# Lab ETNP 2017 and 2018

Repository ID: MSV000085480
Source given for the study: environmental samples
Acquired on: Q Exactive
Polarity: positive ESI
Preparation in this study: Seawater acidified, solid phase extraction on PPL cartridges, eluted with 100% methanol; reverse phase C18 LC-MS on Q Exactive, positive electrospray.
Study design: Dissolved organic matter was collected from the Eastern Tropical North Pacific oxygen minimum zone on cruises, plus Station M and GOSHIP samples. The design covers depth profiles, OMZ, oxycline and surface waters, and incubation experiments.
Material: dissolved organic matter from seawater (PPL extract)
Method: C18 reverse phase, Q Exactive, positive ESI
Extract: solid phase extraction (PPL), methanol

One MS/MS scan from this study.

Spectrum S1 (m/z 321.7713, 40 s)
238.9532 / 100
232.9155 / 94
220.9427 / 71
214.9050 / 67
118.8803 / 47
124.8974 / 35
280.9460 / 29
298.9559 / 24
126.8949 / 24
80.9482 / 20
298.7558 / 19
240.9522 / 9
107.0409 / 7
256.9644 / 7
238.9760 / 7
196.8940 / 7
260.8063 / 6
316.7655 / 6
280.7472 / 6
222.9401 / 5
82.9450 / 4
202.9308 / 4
Likely inorganic or metal-containing ion. Confidence 0.65.
